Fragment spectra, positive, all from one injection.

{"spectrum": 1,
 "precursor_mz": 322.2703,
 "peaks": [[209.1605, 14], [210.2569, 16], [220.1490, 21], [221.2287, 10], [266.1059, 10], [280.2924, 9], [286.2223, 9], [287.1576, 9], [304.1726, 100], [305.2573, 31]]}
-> Composition C18H37NNaO2+; not identified further. This ion alone may not settle the call. tR 1307 s.

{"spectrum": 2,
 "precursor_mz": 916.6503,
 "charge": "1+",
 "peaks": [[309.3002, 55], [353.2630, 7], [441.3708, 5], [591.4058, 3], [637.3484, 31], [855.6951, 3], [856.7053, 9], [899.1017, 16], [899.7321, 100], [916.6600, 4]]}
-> Ion formula probably C46H94NO16+. This scan alone may not settle the call. Much of the strong signal is not assigned to this ion. tR 1309 s.

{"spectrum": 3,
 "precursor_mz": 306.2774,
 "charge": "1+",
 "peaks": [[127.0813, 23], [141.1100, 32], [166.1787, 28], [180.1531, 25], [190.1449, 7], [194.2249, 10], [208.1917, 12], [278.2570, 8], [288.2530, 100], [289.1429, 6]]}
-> Composition C20H36NO+; not identified further. This scan alone may not settle the call. Much of the strong signal is not assigned to this ion. tR 1310 s.

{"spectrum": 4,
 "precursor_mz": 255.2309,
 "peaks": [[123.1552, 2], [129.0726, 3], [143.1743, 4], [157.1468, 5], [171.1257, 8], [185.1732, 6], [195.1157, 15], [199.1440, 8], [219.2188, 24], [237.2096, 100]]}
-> Ion formula probably C16H31O2+. This scan alone may not settle the call. Much of the strong signal is not assigned to this ion. tR 1313 s.

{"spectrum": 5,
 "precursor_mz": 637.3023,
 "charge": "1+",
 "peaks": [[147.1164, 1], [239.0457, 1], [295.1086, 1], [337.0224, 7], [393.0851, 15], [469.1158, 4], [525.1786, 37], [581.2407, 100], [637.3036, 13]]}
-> Neutral losses: C4H8 to 581.2407. Candidate ion formulas, none certain: C29H49O15+ 0.78. If right, neutral C29H48O15, [M+H]+. tR 1318 s.

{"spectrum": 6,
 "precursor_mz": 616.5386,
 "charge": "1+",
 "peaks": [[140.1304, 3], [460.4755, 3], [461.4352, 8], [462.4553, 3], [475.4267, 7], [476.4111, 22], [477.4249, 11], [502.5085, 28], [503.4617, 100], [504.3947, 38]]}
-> Reads as inorganic or metal-containing ion. This scan alone may not settle the call. (p = 0.78). tR 1320 s.

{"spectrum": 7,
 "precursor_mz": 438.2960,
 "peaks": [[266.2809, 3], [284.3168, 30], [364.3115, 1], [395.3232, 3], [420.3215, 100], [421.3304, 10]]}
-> Composition C21H45NO6P+; not identified further. This scan alone may not settle the call. Much of the strong signal is not assigned to this ion. tR 1321 s.

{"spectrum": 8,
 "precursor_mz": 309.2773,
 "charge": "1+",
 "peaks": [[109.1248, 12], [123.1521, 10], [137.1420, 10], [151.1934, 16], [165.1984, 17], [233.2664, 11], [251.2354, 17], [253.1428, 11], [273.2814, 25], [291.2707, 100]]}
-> Likely formula C20H36O2 ([M+H]+, ion C20H37O2+). tR 1323 s.

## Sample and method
Sample origin: Homo sapiens
Acquired on: LTQ Orbitrap Velos
Sample: method: lipidomics, positive mode, HSS T3 column, LTQ Orbitrap Velos; extract: MPLEx chloroform phase (lipids); treatment: icMERS-CoV infection; time: 36 h; material: primary human microvascular endothelial cells
Title: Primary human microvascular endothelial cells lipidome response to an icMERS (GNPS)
